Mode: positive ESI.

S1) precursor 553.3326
126.054=26
155.117=24
195.113=22
200.139=173 "C9H18N3O2+"
228.134=62 "C10H18N3O3+"
229.154=417 "C11H21N2O3+"
230.158=44
325.187=29
326.207=999
327.210=163
Interpretation: Tentatively CCC(C)C(NC(=O)C(N)CC(N)=O)C(=O)N1CCCC1C(=O)N1CCCC1C(=O)NC(CC(C)C)C(=O)O or a related isomer (C26H44N6O7, [M+H]+). Likely class: Polypeptides. A better scan would help confirm this. Eluted at 5.1 min.
Candidates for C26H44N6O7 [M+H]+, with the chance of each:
  CCC(C)C(NC(=O)C(N)CC(N)=O)C(=O)N1CCCC1C(=O)N1CCCC1C(=O)NC(CC(C)C)C(=O)O 0.30
  CCC(C)C(NC(=O)C1CCCN1C(=O)C1CCCN1C(=O)C(NC(=O)C(N)CC(N)=O)C(C)CC)C(=O)O (in silico) 0.09
  other 0.61

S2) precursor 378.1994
116.070=553 "C5H10NO2+"
120.080=400
132.101=180 "C6H14NO2+"
157.061=128 "C6H9N2O3+"
167.081=161 "C8H11N2O2+"
175.071=143 "C6H11N2O4+"
183.149=116 "C10H19N2O+ (C9H9NO4 lost)"
184.108=193 "C8H14N3O2+ (C11H14O3 lost)"
203.067=190 "C7H11N2O5+ (C12H17N lost)"
212.103=624
229.155=999
230.159=127
263.139=487 "C14H19N2O3+ (C5H9NO2 lost)"
264.141=130
Interpretation: Best ion formula, uncertain: C19H28N3O5+. A better scan would help confirm this. Eluted at 5.0 min.

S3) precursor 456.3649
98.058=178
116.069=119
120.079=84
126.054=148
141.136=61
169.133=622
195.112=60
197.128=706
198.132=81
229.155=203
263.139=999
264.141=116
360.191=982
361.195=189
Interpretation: Low-mass fragments fit 141.136 C8H17N2+, 116.069 C5H10NO2+. No confident formula. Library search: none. Eluted at 5.1 min.

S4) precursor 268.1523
107.048=509 "C7H7O+ (C7H15NO3 lost)"
120.079=599
131.048=543 "C9H7O+ (C5H15NO3 lost)"
133.064=646 "C9H9O+ (C5H13NO3 lost)"
144.079=316 "C10H10N+ (C4H12O4 lost)"
145.064=311 "C10H9O+ (C4H13NO3 lost)"
148.074=350 "C9H10NO+ (C5H12O3 lost)"
149.059=417 "C9H9O2+ (C5H13NO2 lost)"
151.038=453 "C8H7O3+ (C6H15NO lost)"
159.045=999
176.070=624
190.084=344 "C11H12NO2+ (C3H10O2 lost)"
215.107=879 "C14H15O2+ (2 H2O + NH3 lost)"
232.134=540 "C14H18NO2+ (2 H2O lost)"
Interpretation: Likely formula C14H21NO4 ([M+H]+, ion C14H22NO4+). Eluted at 5.1 min.

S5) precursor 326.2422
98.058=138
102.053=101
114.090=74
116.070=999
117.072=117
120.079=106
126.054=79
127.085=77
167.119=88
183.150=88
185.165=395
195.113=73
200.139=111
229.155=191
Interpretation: Low-mass fragments fit 167.119 C9H15N2O+, 116.070 C5H10NO2+, 102.053 C4H8NO2+. Candidate ion formulas, none certain: C17H32N3O3+, score 0.31. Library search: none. Eluted at 5.0 min.

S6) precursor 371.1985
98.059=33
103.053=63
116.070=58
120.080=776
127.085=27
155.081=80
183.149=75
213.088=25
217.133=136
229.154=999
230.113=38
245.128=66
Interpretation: Low-mass fragments fit 116.070 C5H10NO2+. Candidate ion formulas, none certain: C18H31N2O4S+, score 0.14. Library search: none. Eluted at 5.1 min.

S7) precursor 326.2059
98.058=356 "C5H8NO+"
100.110=252 "C6H14N+"
114.090=999 "C6H12NO+"
116.070=234 "C5H10NO2+"
120.063=212 "C4H10NO3+"
120.079=497
126.055=189 "C6H8NO2+"
128.105=240 "C7H14NO+ (C9H14N2O3 lost)"
142.085=656 "C7H12NO2+ (C9H16N2O2 lost)"
169.134=229 "C9H17N2O+ (C7H11NO3 lost)"
200.139=191 "C9H18N3O2+ (C7H10O2 lost)"
215.138=260 "C10H19N2O3+ (C6H9NO lost)"
229.154=779 "C11H21N2O3+ (C5H7NO lost)"
326.205=204 "C16H28N3O4+ precursor"
Interpretation: Likely formula C16H27N3O4 ([M+H]+, ion C16H28N3O4+). A better scan would help confirm this. Eluted at 5.1 min.

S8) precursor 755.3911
167.081=65 "C8H11N2O2+"
184.108=125 "C8H14N3O2+"
195.076=44 "C9H11N2O3+"
212.103=774 "C9H14N3O3+"
213.106=65
229.154=999 "C11H21N2O3+"
230.158=106
316.150=79
343.197=56
413.203=46
440.250=987
441.253=218
527.246=128
755.390=248 "C33H55N8O12+ precursor"
Interpretation: Likely formula C33H54N8O12 ([M+H]+, ion C33H55N8O12+). Eluted at 5.0 min.

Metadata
Source: Photorhabdus or Xenorhabdus
Acquired on: impact
Preparation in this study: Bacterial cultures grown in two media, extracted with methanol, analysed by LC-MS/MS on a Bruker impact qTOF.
Run details: material: bacterial culture extract; method: Bruker impact qTOF LC-MS/MS; extract: methanol
Data set: PhotoXeno Thai screen
Tags: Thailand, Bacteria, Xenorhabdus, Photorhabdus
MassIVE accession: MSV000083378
